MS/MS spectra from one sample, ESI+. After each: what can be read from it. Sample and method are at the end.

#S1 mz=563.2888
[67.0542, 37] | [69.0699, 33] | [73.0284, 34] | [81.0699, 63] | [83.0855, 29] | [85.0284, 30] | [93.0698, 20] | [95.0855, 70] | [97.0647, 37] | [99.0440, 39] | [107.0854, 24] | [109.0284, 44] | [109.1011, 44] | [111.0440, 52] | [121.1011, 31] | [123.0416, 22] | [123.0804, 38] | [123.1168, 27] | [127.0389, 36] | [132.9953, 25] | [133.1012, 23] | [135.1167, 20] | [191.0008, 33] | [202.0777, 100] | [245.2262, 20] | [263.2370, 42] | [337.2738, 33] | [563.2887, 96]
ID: Ranked ion formulas (unconfirmed): C27H47O10S+ 0.80. The first would be C27H46O10S as [M+H]+. If C27H47O10S+: fragment formulas: 337.2738 C21H37O3+, 263.2370 C18H31O+, 245.2262 C18H29+, 191.0008 C6H7O5S+, 135.1167 C10H15+, 133.1012 C10H13+, 132.9953 C4H5O3S+, 127.0389 C6H7O3+, 111.0440 C6H7O2+, 109.1011 C8H13+, 109.0284 C6H5O2+, 107.0854 C8H11+, 99.0440 C5H7O2+, 97.0647 C6H9O+, 95.0855 C7H11+, 93.0698 C7H9+, 85.0284 C4H5O2+, 83.0855 C6H11+, 81.0699 C6H9+, 73.0284 C3H5O2+, 69.0699 C5H9+, 67.0542 C5H7+. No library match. Elutes at 9.6 min.

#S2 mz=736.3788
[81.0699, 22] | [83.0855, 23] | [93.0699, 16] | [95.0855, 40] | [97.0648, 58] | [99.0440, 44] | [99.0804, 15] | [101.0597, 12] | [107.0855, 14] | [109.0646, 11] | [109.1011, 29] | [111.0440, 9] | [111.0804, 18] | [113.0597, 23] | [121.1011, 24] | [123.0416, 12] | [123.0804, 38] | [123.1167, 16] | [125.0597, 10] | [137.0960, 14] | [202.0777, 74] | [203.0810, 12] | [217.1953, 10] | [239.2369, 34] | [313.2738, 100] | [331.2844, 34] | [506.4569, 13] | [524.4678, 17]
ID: Fragments with one fitting formula: 125.0597 C7H9O2+, 113.0597 C6H9O2+, 111.0804 C7H11O+, 111.0440 C6H7O2+, 109.1011 C8H13+, 109.0646 C7H9O+, 107.0855 C8H11+, 101.0597 C5H9O2+, 99.0804 C6H11O+, 99.0440 C5H7O2+, 97.0648 C6H9O+, 95.0855 C7H11+, 93.0699 C7H9+, 83.0855 C6H11+, 81.0699 C6H9+. Ranked ion formulas (unconfirmed): C38H55N3NaO10+ 0.36. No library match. Elutes at 9.7 min.

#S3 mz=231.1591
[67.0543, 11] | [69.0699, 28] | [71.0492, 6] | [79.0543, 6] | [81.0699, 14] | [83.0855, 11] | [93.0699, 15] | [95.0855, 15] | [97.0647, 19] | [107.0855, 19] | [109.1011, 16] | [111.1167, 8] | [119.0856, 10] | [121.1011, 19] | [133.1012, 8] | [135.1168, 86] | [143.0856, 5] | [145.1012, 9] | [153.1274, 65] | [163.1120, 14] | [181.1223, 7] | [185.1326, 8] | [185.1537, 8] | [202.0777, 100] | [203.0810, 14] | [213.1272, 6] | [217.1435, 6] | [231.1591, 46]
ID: The ion is C12H23O4+. Elutes at 9.7 min.
Assigned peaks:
- 67.0543: C5H7+
- 69.0699: C5H9+
- 71.0492: C4H7O+
- 79.0543: C6H7+
- 81.0699: C6H9+
- 83.0855: C6H11+
- 93.0699: C7H9+
- 95.0855: C7H11+
- 97.0647: C6H9O+
- 107.0855: C8H11+
- 109.1011: C8H13+
- 111.1167: C8H15+
- 119.0856: C9H11+
- 133.1012: C10H13+ loss of C2H10O4
- 135.1168: C10H15+ loss of C2H8O4
- 143.0856: C11H11+ loss of CH12O4
- 145.1012: C11H13+ loss of CH10O4
- 153.1274: C10H17O+ loss of C2H6O3
- 163.1120: C11H15O+ loss of CH8O3
- 181.1223: C11H17O2+ loss of CH6O2
- 185.1537: C11H21O2+ loss of CH2O2
- 217.1435: C11H21O4+ loss of CH2
- 231.1591: C12H23O4+ precursor

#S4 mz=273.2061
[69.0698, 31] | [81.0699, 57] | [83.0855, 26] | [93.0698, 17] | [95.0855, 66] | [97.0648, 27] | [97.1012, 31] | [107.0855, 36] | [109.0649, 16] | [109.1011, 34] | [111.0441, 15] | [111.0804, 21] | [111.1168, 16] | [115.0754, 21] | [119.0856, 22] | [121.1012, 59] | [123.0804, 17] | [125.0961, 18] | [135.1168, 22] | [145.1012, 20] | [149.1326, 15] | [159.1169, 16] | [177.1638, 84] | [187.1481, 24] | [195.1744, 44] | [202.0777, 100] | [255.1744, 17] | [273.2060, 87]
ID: Ion C15H29O4+, likely [M+H]+ of C15H28O4; structure open. Elutes at 9.7 min.
Assigned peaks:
- 69.0698: C5H9+
- 81.0699: C6H9+
- 83.0855: C6H11+
- 93.0698: C7H9+
- 95.0855: C7H11+
- 97.0648: C6H9O+
- 97.1012: C7H13+
- 107.0855: C8H11+
- 109.0649: C7H9O+
- 109.1011: C8H13+
- 111.0441: C6H7O2+
- 111.0804: C7H11O+
- 111.1168: C8H15+
- 115.0754: C6H11O2+
- 119.0856: C9H11+
- 125.0961: C8H13O+
- 135.1168: C10H15+
- 145.1012: C11H13+
- 149.1326: C11H17+
- 159.1169: C12H15+
- 177.1638: C13H21+ loss of C2H8O4
- 187.1481: C14H19+ loss of CH10O4
- 195.1744: C13H23O+ loss of C2H6O3
- 273.2060: C15H29O4+ precursor

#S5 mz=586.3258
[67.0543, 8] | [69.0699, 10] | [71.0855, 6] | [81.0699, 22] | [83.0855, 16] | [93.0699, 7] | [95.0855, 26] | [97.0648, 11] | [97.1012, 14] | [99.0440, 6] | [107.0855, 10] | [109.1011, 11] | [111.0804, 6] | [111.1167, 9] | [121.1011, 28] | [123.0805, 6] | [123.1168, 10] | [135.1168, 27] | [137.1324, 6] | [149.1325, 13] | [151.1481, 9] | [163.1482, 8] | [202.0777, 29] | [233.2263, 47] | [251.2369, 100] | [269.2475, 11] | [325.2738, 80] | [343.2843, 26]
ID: Fragments with one fitting formula: 163.1482 C12H19+, 151.1481 C11H19+, 149.1325 C11H17+, 137.1324 C10H17+, 135.1168 C10H15+, 111.1167 C8H15+, 111.0804 C7H11O+, 109.1011 C8H13+, 107.0855 C8H11+, 99.0440 C5H7O2+, 97.1012 C7H13+, 97.0648 C6H9O+, 95.0855 C7H11+, 93.0699 C7H9+, 83.0855 C6H11+, 81.0699 C6H9+, 71.0855 C5H11+, 69.0699 C5H9+, 67.0543 C5H7+. Ranked ion formulas (unconfirmed): C26H52NO11S+ 0.10. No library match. Elutes at 9.7 min.

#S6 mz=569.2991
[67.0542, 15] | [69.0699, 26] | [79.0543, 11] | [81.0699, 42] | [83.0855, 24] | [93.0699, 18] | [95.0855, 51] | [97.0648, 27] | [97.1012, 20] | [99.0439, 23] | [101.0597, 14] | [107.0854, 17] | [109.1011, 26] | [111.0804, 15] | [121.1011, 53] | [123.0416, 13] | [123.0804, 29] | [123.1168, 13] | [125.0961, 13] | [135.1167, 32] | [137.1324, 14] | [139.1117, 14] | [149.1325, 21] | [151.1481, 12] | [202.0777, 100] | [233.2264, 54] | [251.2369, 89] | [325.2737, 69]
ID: Fragments with one fitting formula: 151.1481 C11H19+, 149.1325 C11H17+, 139.1117 C9H15O+, 137.1324 C10H17+, 135.1167 C10H15+, 125.0961 C8H13O+, 111.0804 C7H11O+, 109.1011 C8H13+, 107.0854 C8H11+, 101.0597 C5H9O2+, 99.0439 C5H7O2+, 97.1012 C7H13+, 97.0648 C6H9O+, 95.0855 C7H11+, 93.0699 C7H9+, 83.0855 C6H11+, 81.0699 C6H9+, 79.0543 C6H7+, 69.0699 C5H9+, 67.0542 C5H7+. Formula: undetermined. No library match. Elutes at 9.7 min.

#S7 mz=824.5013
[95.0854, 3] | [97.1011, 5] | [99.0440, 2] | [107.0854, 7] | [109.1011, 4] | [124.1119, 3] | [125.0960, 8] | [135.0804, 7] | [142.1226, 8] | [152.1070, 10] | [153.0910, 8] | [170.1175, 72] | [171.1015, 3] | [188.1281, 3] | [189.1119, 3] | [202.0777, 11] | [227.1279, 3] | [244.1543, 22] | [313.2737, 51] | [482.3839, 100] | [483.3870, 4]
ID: Ion C40H74NO16+, likely [M+H]+ of C40H73NO16; structure open. Elutes at 9.7 min.
Assigned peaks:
- 97.1011: C7H13+
- 107.0854: C8H11+
- 125.0960: C8H13O+
- 135.0804: C9H11O+
- 142.1226: C8H16NO+
- 152.1070: C9H14NO+
- 153.0910: C9H13O2+
- 170.1175: C9H16NO2+
- 244.1543: C12H22NO4+
- 313.2737: C19H37O3+
- 482.3839: C28H52NO5+

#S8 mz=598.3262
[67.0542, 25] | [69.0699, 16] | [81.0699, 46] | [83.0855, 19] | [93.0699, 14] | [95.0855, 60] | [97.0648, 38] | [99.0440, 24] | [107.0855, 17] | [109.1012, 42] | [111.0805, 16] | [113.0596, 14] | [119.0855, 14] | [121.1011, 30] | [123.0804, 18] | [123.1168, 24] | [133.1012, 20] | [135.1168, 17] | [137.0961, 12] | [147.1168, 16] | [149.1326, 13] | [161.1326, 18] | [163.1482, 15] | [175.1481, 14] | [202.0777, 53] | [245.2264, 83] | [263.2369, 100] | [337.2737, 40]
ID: Tentatively the lipid SQMG 18:2 (C27H48O11S, [M+NH4]+). Elutes at 9.7 min.
Assigned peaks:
- 67.0542: C5H7+
- 69.0699: C5H9+
- 81.0699: C6H9+
- 83.0855: C6H11+
- 93.0699: C7H9+
- 95.0855: C7H11+
- 97.0648: C6H9O+
- 99.0440: C5H7O2+
- 107.0855: C8H11+
- 109.1012: C8H13+
- 111.0805: C7H11O+
- 113.0596: C6H9O2+
- 119.0855: C9H11+
- 133.1012: C10H13+
- 135.1168: C10H15+
- 147.1168: C11H15+
- 149.1326: C11H17+
- 161.1326: C12H17+
- 163.1482: C12H19+
- 175.1481: C13H19+
- 245.2264: C18H29+
- 263.2369: C18H31O+
- 337.2737: C21H37O3+

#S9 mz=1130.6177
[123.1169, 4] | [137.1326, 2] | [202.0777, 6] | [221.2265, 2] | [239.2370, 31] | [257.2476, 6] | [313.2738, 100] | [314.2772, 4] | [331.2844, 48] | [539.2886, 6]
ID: Tentatively the lipid SQMG 16:0 (C25H48O11S, [2M+NH4]+). Another ion of the same compound would help confirm this. Elutes at 9.8 min.
Assigned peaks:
- 239.2370: C16H31O+
- 257.2476: C16H33O2+
- 313.2738: C19H37O3+
- 331.2844: C19H39O4+

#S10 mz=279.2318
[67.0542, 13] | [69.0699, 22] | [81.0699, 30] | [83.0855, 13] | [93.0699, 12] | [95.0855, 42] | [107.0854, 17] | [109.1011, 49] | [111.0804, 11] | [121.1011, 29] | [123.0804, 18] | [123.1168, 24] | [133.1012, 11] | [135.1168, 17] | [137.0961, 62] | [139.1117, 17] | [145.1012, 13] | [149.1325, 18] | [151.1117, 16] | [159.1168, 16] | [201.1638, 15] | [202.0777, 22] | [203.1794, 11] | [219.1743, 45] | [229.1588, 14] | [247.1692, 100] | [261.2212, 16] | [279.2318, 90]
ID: The ion is C18H31O2+. Elutes at 9.8 min.
Assigned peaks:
- 67.0542: C5H7+
- 69.0699: C5H9+
- 81.0699: C6H9+
- 83.0855: C6H11+
- 93.0699: C7H9+
- 95.0855: C7H11+
- 107.0854: C8H11+
- 109.1011: C8H13+
- 111.0804: C7H11O+
- 133.1012: C10H13+
- 135.1168: C10H15+
- 139.1117: C9H15O+
- 145.1012: C11H13+
- 149.1325: C11H17+
- 151.1117: C10H15O+
- 201.1638: C15H21+ loss of C3H10O2
- 203.1794: C15H23+ loss of C3H8O2
- 219.1743: C15H23O+ loss of C3H8O
- 261.2212: C18H29O+ loss of H2O
- 279.2318: C18H31O2+ precursor

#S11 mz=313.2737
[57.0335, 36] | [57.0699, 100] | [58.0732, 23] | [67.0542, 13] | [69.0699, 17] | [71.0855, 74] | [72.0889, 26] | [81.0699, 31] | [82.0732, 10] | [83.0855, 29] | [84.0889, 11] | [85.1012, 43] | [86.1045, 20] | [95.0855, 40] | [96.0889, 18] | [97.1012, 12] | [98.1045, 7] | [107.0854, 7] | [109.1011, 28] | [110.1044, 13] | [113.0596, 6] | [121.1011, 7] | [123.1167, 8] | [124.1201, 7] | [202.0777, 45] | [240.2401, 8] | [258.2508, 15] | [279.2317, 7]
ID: Likely the lipid MG 16:0 (C19H38O4, [M+H-H2O]+). Elutes at 9.8 min.
Assigned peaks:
- 57.0335: C3H5O+
- 57.0699: C4H9+
- 67.0542: C5H7+
- 69.0699: C5H9+
- 71.0855: C5H11+
- 81.0699: C6H9+
- 83.0855: C6H11+
- 85.1012: C6H13+
- 95.0855: C7H11+
- 97.1012: C7H13+
- 107.0854: C8H11+
- 109.1011: C8H13+
- 113.0596: C6H9O2+
- 279.2317: C18H31O2+ loss of CH6O

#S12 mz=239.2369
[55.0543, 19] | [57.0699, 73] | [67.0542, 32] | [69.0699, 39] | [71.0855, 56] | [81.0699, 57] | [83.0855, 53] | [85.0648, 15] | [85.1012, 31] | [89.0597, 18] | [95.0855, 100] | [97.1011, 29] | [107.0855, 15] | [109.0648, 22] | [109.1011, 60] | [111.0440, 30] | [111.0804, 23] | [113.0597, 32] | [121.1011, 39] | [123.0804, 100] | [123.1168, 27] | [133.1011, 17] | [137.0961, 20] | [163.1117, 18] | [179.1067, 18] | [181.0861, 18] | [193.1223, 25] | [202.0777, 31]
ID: Ion formula probably C16H31O+. Elutes at 9.8 min.
Assigned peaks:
- 55.0543: C4H7+
- 57.0699: C4H9+
- 67.0542: C5H7+
- 69.0699: C5H9+
- 71.0855: C5H11+
- 81.0699: C6H9+
- 83.0855: C6H11+
- 85.0648: C5H9O+
- 85.1012: C6H13+
- 95.0855: C7H11+
- 97.1011: C7H13+
- 107.0855: C8H11+
- 109.1011: C8H13+
- 111.0804: C7H11O+
Possible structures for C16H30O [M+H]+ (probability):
- 0.04 hexadec-9-en-2-one, CCCCCCC=CCCCCCCC(C)=O
- 0.04 Hexadec-8-en-2-one, CCCCCCCC=CCCCCCC(C)=O
- 0.03 hexadec-11-en-2-one, CCCCC=CCCCCCCCCC(C)=O
- 0.89 not listed

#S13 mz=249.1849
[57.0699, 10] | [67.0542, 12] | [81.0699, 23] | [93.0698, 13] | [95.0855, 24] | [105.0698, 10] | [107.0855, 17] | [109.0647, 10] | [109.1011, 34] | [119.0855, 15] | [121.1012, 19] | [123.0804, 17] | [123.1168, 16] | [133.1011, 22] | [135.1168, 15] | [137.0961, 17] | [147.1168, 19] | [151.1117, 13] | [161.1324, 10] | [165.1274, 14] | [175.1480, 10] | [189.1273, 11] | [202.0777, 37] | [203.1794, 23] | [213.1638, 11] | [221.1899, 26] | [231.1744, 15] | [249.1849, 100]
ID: The ion is C16H25O2+. Elutes at 9.9 min.
Assigned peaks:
- 57.0699: C4H9+
- 67.0542: C5H7+
- 81.0699: C6H9+
- 93.0698: C7H9+
- 95.0855: C7H11+
- 105.0698: C8H9+
- 107.0855: C8H11+
- 109.0647: C7H9O+
- 109.1011: C8H13+
- 119.0855: C9H11+
- 133.1011: C10H13+
- 135.1168: C10H15+
- 147.1168: C11H15+
- 151.1117: C10H15O+ loss of C6H10O
- 161.1324: C12H17+ loss of C4H8O2
- 165.1274: C11H17O+ loss of C5H8O
- 175.1480: C13H19+ loss of C3H6O2
- 189.1273: C13H17O+ loss of C3H8O
- 203.1794: C15H23+ loss of CH2O2
- 213.1638: C16H21+ loss of 2 H2O
- 221.1899: C15H25O+ loss of CO
- 231.1744: C16H23O+ loss of H2O
- 249.1849: C16H25O2+ precursor

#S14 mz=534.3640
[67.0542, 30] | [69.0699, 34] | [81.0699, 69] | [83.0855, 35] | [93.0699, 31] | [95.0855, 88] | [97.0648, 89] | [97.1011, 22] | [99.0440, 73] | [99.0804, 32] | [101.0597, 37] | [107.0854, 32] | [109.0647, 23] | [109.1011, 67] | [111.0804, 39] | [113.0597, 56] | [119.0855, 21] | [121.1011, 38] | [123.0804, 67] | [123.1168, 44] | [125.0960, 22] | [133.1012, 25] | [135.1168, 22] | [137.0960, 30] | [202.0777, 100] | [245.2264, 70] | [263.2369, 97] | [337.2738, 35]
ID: Fragments with one fitting formula: 135.1168 C10H15+, 133.1012 C10H13+, 125.0960 C8H13O+, 119.0855 C9H11+, 113.0597 C6H9O2+, 111.0804 C7H11O+, 109.1011 C8H13+, 109.0647 C7H9O+, 107.0854 C8H11+, 101.0597 C5H9O2+, 99.0804 C6H11O+, 99.0440 C5H7O2+, 97.1011 C7H13+, 97.0648 C6H9O+, 95.0855 C7H11+, 93.0699 C7H9+, 83.0855 C6H11+, 81.0699 C6H9+, 69.0699 C5H9+, 67.0542 C5H7+. Formula: undetermined. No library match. Elutes at 9.9 min.

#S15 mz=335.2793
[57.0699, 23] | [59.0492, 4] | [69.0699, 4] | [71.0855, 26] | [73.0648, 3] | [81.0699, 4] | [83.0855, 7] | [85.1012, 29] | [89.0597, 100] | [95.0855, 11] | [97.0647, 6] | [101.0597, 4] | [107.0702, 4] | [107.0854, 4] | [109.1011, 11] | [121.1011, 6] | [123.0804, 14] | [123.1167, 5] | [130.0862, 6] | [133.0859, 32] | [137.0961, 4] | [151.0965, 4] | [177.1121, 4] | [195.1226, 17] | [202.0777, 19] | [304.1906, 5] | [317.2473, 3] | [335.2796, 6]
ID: [M+H]+ of C18H38O5; a weak lead is 2-[2-[2-(2-decoxyethoxy)ethoxy]ethoxy]ethanol, CCCCCCCCCCOCCOCCOCCOCCO or something close to it. Class: Organooxygen compounds. Elutes at 9.9 min.
Assigned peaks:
- 57.0699: C4H9+
- 59.0492: C3H7O+
- 71.0855: C5H11+
- 81.0699: C6H9+
- 83.0855: C6H11+
- 85.1012: C6H13+
- 95.0855: C7H11+
- 97.0647: C6H9O+
- 107.0702: C4H11O3+
- 109.1011: C8H13+
- 151.0965: C6H15O4+
- 195.1226: C8H19O5+
- 335.2796: C18H39O5+ precursor
Possible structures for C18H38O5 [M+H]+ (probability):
- 0.65 2-[2-[2-(2-decoxyethoxy)ethoxy]ethoxy]ethanol, CCCCCCCCCCOCCOCCOCCOCCO
- 0.35 not listed

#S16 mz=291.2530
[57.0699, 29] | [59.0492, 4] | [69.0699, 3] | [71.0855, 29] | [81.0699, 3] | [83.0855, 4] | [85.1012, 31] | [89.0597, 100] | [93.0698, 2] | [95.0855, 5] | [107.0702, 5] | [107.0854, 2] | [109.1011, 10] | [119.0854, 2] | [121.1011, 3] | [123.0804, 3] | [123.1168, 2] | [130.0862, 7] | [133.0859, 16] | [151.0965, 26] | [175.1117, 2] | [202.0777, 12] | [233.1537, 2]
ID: [M+H]+ of C16H34O4; a weak lead is 2-[2-(2-decoxyethoxy)ethoxy]ethanol, CCCCCCCCCCOCCOCCOCCO or something close to it. Class: Organooxygen compounds. Elutes at 9.9 min.
Assigned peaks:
- 57.0699: C4H9+
- 59.0492: C3H7O+
- 71.0855: C5H11+
- 85.1012: C6H13+
- 95.0855: C7H11+
- 107.0702: C4H11O3+
- 109.1011: C8H13+
- 151.0965: C6H15O4+
Possible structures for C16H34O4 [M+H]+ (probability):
- 0.52 2-[2-(2-decoxyethoxy)ethoxy]ethanol, CCCCCCCCCCOCCOCCOCCO
- 0.04 2-[2-(2-decan-2-yloxyethoxy)ethoxy]ethanol, CCCCCCCCC(C)OCCOCCOCCO
- 0.44 not listed

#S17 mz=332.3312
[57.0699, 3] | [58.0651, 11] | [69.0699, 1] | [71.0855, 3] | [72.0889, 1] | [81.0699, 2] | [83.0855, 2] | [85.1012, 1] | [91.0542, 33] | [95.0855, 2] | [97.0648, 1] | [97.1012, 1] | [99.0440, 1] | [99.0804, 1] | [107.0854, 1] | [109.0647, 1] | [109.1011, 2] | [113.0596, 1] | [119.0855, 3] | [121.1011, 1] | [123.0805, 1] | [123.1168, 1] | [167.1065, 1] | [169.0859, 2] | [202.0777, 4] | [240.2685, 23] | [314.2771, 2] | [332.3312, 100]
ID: [M]+ of C23H42N; probably Benzyl-dimethyl-tetradecylammonium, CCCCCCCCCCCCCC[N+](C)(C)Cc1ccccc1 or a near isomer. Elutes at 9.9 min.
Assigned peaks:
- 57.0699: C4H9+
- 58.0651: C3H8N+
- 71.0855: C5H11+
- 81.0699: C6H9+
- 83.0855: C6H11+
- 85.1012: C6H13+
- 91.0542: C7H7+
- 95.0855: C7H11+
- 109.1011: C8H13+
- 119.0855: C9H11+
- 240.2685: C16H34N+ loss of C7H8
- 332.3312: C23H42N+ precursor
Possible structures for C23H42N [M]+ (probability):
- 0.90 Benzyl-dimethyl-tetradecylammonium, CCCCCCCCCCCCCC[N+](C)(C)Cc1ccccc1
- 0.10 not listed

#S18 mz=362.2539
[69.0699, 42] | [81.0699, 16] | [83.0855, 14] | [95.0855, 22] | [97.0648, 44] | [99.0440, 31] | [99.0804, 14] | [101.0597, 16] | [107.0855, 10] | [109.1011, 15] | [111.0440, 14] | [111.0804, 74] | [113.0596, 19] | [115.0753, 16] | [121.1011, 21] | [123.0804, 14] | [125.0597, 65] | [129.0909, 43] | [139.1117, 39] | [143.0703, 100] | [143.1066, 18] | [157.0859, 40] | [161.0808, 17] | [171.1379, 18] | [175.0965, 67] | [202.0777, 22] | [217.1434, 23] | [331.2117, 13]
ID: Ion C18H36NO6+, likely [M+NH4]+ of C18H32O6; structure open. Elutes at 9.9 min.
Assigned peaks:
- 69.0699: C5H9+
- 81.0699: C6H9+
- 83.0855: C6H11+
- 95.0855: C7H11+
- 97.0648: C6H9O+
- 99.0440: C5H7O2+
- 99.0804: C6H11O+
- 101.0597: C5H9O2+
- 107.0855: C8H11+
- 109.1011: C8H13+
- 111.0440: C6H7O2+
- 111.0804: C7H11O+
- 113.0596: C6H9O2+
- 115.0753: C6H11O2+
- 125.0597: C7H9O2+
- 129.0909: C7H13O2+
- 139.1117: C9H15O+
- 143.0703: C7H11O3+
- 143.1066: C8H15O2+
- 157.0859: C8H13O3+
- 161.0808: C7H13O4+
- 171.1379: C10H19O2+
- 175.0965: C8H15O4+
- 217.1434: C11H21O4+
- 331.2117: C17H31O6+ loss of CH5N

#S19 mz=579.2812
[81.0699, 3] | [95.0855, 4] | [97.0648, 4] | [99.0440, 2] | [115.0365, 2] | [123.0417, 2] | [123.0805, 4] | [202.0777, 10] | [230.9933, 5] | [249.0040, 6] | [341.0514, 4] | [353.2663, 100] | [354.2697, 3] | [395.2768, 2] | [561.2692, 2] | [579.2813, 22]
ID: Likely the lipid SQMG 16:0 (C25H48O11S, [M+Na]+). Elutes at 10.0 min.
Assigned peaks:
- 249.0040: C6H10NaO7S+
- 341.0514: C9H18NaO10S+
- 353.2663: C19H38NaO4+
- 579.2813: C25H48NaO11S+ precursor

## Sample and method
MS platform: Orbitrap Exploris 120
Preparation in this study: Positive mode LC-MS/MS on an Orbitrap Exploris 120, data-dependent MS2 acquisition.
Sample: material: algal extract mixed with marine dissolved organic matter; method: positive mode, MS2, Orbitrap Exploris 120
Data set: DOM Interlab LCMS Study - Lab 19
